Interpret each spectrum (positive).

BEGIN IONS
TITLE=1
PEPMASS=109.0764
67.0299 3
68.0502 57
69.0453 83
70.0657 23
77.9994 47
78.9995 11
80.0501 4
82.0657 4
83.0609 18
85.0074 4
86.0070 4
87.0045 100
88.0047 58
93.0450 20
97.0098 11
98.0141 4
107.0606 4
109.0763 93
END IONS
Composition C6H9N2+; not identified further. Retention 3.6 min.

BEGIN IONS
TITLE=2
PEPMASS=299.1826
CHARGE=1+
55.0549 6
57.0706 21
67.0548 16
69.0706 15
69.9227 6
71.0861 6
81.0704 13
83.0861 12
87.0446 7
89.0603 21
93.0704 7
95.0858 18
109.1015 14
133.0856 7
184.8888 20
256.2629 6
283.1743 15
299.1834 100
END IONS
Small ions: 133.0856 C6H13O3+, 109.1015 C8H13+, 95.0858 C7H11+, 93.0704 C7H9+. Commonly read as 133.0856 (polyethylene glycol unit), though other structures fit. Retention 3.6 min.

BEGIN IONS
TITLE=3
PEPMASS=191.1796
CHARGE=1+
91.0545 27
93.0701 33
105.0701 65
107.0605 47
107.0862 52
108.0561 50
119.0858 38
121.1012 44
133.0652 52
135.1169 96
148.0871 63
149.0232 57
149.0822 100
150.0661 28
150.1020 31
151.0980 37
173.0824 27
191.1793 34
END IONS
Composition C14H23+; not identified further. Retention 3.4 min.

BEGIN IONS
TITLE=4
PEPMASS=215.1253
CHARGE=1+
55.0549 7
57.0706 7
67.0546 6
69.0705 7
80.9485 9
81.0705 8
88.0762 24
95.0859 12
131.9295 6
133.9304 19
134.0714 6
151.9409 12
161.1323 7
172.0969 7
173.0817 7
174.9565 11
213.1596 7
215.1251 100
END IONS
Small ions: 172.0969 C8H14NO3+, 134.0714 C7H8N3+. Retention 3.5 min.

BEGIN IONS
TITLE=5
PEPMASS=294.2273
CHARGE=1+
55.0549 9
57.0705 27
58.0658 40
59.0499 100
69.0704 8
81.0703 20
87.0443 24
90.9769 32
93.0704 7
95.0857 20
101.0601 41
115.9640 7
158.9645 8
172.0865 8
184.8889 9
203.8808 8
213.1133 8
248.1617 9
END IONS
Ion formula probably C14H32NO5+. A better scan would help confirm this. Retention 3.7 min.
Fragment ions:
55.0549 = C4H7+
57.0705 = C4H9+
59.0499 = C3H7O+
69.0704 = C5H9+
81.0703 = C6H9+
87.0443 = C4H7O2+
93.0704 = C7H9+
95.0857 = C7H11+
101.0601 = C5H9O2+

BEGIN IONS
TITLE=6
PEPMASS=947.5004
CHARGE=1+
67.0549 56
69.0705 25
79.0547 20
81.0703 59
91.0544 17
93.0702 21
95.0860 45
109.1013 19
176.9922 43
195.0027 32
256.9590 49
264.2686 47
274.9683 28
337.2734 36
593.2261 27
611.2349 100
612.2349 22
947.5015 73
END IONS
Small ions: 109.1013 C8H13+, 95.0860 C7H11+, 93.0702 C7H9+, 91.0544 C7H7+, 81.0703 C6H9+, 79.0547 C6H7+. Commonly read as 91.0544 (benzyl or tropylium), though other structures fit. Retention 3.2 min.

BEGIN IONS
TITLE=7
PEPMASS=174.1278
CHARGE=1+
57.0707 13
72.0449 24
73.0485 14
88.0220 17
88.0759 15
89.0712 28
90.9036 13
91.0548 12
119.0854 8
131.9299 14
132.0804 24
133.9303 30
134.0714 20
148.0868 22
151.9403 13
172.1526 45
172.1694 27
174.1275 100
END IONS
Ion formula probably C12H16N+. Retention 3.3 min.

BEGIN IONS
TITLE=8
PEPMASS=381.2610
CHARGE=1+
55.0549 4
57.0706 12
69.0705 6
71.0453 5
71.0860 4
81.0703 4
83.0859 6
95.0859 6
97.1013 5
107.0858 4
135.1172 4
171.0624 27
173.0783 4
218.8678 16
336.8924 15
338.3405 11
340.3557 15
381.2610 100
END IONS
Small ions: 135.1172 C10H15+, 107.0858 C8H11+, 97.1013 C7H13+, 95.0859 C7H11+, 83.0859 C6H11+, 81.0703 C6H9+, 71.0860 C5H11+. Retention 3.6 min.

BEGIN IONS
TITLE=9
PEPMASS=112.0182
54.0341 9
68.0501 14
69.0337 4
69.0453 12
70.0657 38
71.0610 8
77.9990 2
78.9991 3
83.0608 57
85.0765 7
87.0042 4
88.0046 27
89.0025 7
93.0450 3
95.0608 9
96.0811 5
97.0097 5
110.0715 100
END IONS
Unassigned. Retention 3.8 min.

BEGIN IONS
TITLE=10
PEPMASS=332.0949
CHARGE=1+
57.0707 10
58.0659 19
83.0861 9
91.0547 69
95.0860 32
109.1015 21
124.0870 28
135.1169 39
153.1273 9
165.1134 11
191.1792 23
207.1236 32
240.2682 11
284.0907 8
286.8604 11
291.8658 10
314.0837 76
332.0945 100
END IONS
Ion formula probably C11H19NNaO9+. The call may need more than this one scan. Retention 3.7 min.
Structure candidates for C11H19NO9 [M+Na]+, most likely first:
N-acetylneuraminate, CC(=O)NC1C(O)CC(O)(C(=O)O)OC1C(O)C(O)CO 0.24
CC(O)C(O)C1OC(O)(C(=O)O)CC(O)C1NC(=O)CO 0.04
none of these 0.72
Fragment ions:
57.0707 = C4H9+
58.0659 = C3H8N+
83.0861 = C6H11+
91.0547 = C7H7+
95.0860 = C7H11+
109.1015 = C8H13+
207.1236 = C9H19O5+
332.0945 = C11H19NNaO9+ (precursor)

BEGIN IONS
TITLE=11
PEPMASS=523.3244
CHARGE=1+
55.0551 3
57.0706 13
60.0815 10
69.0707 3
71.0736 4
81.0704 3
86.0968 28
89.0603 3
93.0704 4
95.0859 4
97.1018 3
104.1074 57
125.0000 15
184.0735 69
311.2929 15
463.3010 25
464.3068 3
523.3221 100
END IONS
Small ions: 104.1074 C5H14NO+, 95.0859 C7H11+, 93.0704 C7H9+, 86.0968 C5H12N+. Commonly read as 104.1074 (choline), though other structures fit. Retention 3.3 min.

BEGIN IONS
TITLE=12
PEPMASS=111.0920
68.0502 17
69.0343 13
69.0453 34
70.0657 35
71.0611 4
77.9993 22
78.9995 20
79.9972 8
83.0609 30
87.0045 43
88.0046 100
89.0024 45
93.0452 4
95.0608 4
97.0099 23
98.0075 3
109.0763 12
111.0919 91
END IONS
Composition C6H11N2+; not identified further. A better scan would help confirm this. Retention 3.4 min.

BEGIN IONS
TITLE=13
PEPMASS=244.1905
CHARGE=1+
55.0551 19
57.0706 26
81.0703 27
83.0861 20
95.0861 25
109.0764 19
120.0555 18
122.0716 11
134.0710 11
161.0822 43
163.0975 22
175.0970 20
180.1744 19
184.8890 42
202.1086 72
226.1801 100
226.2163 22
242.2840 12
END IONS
Composition C13H26NO3+; not identified further. Retention 3.7 min.

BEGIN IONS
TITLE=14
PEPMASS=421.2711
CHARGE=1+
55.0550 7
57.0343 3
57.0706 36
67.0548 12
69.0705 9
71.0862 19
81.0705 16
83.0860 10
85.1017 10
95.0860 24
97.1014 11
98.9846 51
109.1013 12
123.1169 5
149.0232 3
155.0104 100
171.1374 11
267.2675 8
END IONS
Ion formula probably C21H42O6P+. Retention 3.3 min.
Structure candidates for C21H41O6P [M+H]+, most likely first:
CPA(18:0/0:0), CCCCCCCCCCCCCCCCCC(=O)OCC1COP(=O)(O)O1 0.41
none of these 0.59
Fragment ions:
55.0550 = C4H7+
57.0706 = C4H9+
67.0548 = C5H7+
69.0705 = C5H9+
71.0862 = C5H11+
81.0705 = C6H9+
83.0860 = C6H11+
85.1017 = C6H13+
95.0860 = C7H11+
97.1014 = C7H13+
98.9846 = H4O4P+
109.1013 = C8H13+
123.1169 = C9H15+
155.0104 = C3H8O5P+
171.1374 = C10H19O2+
267.2675 = C18H35O+

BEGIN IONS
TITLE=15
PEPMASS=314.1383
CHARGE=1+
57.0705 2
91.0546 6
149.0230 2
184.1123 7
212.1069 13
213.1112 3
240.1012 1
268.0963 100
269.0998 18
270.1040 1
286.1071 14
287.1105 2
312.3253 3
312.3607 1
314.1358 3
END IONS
Likely Coumarin 314, CCOC(=O)c1cc2cc3c4c(c2oc1=O)CCCN4CCC3 (C18H19NO4, [M+H]+). Class: Coumarins and derivatives. Retention 3.8 min.
Structure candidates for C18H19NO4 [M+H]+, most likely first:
Coumarin 314, CCOC(=O)c1cc2cc3c4c(c2oc1=O)CCCN4CCC3 0.88
none of these 0.12
Fragment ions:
91.0546 = C7H7+ benzyl/tropylium
184.1123 = C13H14N+
212.1069 = C14H14NO+
268.0963 = C16H14NO3+ (loss of C2H6O)
286.1071 = C16H16NO4+ (loss of C2H4)
314.1358 = C18H20NO4+ (precursor)

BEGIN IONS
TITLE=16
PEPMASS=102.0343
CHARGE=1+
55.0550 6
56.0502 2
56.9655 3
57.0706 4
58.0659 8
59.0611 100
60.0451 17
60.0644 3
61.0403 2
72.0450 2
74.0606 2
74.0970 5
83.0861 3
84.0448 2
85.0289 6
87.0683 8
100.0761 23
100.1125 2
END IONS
Not annotated. Retention 3.2 min.

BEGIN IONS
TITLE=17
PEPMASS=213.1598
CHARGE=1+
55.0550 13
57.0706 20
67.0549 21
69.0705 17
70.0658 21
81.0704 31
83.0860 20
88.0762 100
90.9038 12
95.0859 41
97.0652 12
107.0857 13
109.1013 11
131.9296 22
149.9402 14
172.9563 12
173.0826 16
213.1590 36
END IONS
C11H21N2O2+; most likely C11H20N2O2 as [M+H]+. No structure assigned. Retention 3.6 min.
Structure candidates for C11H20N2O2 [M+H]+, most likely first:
N-cyclohexylmorpholine-4-carboxamide, O=C(NC1CCCCC1)N1CCOCC1 0.27
none of these 0.73
Fragment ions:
55.0550 = C4H7+
57.0706 = C4H9+
67.0549 = C5H7+
69.0705 = C5H9+
70.0658 = C4H8N+
81.0704 = C6H9+
83.0860 = C6H11+
88.0762 = C4H10NO+
95.0859 = C7H11+
97.0652 = C6H9O+
107.0857 = C8H11+
109.1013 = C8H13+
213.1590 = C11H21N2O2+ (precursor)

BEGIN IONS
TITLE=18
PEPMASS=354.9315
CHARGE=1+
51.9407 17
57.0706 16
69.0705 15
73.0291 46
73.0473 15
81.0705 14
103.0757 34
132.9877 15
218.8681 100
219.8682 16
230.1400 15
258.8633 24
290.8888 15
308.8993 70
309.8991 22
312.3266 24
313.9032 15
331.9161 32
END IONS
Small ions: 103.0757 C5H11O2+. Retention 3.6 min.

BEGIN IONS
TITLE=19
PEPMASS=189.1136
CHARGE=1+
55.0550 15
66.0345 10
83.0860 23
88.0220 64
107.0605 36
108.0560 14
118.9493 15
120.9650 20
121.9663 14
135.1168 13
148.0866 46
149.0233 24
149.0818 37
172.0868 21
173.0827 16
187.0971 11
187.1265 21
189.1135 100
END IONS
Ion formula probably C10H13N4+. This ion alone may not settle the call. Retention 3.4 min.
Fragment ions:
55.0550 = C4H7+
66.0345 = C4H4N+
83.0860 = C6H11+
107.0605 = C6H7N2+ (loss of C4H6N2)
108.0560 = C5H6N3+ (loss of C5H7N)
148.0866 = C8H10N3+ (loss of C2H3N)
149.0818 = C7H9N4+ (loss of C3H4)
172.0868 = C10H10N3+ (loss of NH3)
173.0827 = C9H9N4+ (loss of CH4)
189.1135 = C10H13N4+ (precursor)

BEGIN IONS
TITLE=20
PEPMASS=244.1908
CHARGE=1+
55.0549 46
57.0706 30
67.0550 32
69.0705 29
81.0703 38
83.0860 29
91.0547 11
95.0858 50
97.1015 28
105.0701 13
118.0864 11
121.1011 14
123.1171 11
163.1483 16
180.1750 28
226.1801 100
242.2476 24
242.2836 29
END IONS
C13H26NO3+; most likely C13H25NO3 as [M+H]+. No structure assigned. Retention 3.3 min.
Structure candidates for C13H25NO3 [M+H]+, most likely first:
13-amino-13-oxotridecanoic acid, NC(=O)CCCCCCCCCCCC(=O)O (in silico) 0.10
none of these 0.90
Fragment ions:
55.0549 = C4H7+
57.0706 = C4H9+
67.0550 = C5H7+
69.0705 = C5H9+
81.0703 = C6H9+
83.0860 = C6H11+
91.0547 = C7H7+
95.0858 = C7H11+
97.1015 = C7H13+
105.0701 = C8H9+
118.0864 = C5H12NO2+
121.1011 = C9H13+
123.1171 = C9H15+
163.1483 = C12H19+ (loss of CH7NO3)
180.1750 = C12H22N+ (loss of CH2O2 + H2O)
226.1801 = C13H24NO2+ (loss of H2O)

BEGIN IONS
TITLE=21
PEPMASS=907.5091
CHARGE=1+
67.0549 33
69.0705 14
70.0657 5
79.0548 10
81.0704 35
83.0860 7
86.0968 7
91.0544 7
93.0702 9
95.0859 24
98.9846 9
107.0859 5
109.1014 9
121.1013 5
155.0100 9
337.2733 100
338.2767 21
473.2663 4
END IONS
Small ions: 121.1013 C9H13+, 109.1014 C8H13+, 107.0859 C8H11+, 95.0859 C7H11+, 93.0702 C7H9+, 91.0544 C7H7+, 86.0968 C5H12N+, 83.0860 C6H11+. Retention 3.2 min.

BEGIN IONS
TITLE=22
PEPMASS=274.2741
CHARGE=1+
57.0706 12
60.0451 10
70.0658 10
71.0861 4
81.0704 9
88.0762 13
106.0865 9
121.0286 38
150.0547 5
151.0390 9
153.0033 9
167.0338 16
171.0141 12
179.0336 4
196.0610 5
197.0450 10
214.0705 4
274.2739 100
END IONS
Composition C16H36NO2+; not identified further. Retention 3.3 min.

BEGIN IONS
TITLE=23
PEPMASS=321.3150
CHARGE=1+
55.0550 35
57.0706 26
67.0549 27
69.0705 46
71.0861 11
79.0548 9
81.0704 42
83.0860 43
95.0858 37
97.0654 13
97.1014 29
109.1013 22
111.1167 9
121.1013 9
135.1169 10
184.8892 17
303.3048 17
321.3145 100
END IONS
C22H41O+; most likely C22H42O2 as [M+H-H2O]+. No structure assigned. Class: Fatty Acyls. Retention 3.5 min.
Fragment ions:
55.0550 = C4H7+
57.0706 = C4H9+
67.0549 = C5H7+
69.0705 = C5H9+
71.0861 = C5H11+
79.0548 = C6H7+
81.0704 = C6H9+
83.0860 = C6H11+
95.0858 = C7H11+
97.0654 = C6H9O+
97.1014 = C7H13+
109.1013 = C8H13+
111.1167 = C8H15+
121.1013 = C9H13+
135.1169 = C10H15+
303.3048 = C22H39+ (loss of H2O)
321.3145 = C22H41O+ (precursor)

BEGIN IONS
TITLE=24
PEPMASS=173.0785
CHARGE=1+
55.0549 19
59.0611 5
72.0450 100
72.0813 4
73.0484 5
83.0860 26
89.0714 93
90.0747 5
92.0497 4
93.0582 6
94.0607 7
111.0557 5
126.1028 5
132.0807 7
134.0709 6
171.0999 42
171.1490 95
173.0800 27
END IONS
Small ions: 134.0709 C7H8N3+, 111.0557 C5H7N2O+. Retention 3.7 min.

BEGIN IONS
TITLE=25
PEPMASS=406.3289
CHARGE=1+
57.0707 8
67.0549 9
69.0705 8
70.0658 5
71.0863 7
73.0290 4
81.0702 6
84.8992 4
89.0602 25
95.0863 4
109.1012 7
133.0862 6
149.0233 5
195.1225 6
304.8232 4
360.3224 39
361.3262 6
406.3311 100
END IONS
Ion formula probably C23H45NNaO3+. This ion alone may not settle the call. Retention 3.3 min.
Fragment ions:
57.0707 = C4H9+
67.0549 = C5H7+
69.0705 = C5H9+
70.0658 = C4H8N+
71.0863 = C5H11+
73.0290 = C3H5O2+
81.0702 = C6H9+
95.0863 = C7H11+
109.1012 = C8H13+
406.3311 = C23H45NNaO3+ (precursor)

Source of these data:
Sample origin: Mus musculus
MS platform: Q Exactive
Run type: standard
Method: C8 column, positive mode, Q Exactive
Dataset: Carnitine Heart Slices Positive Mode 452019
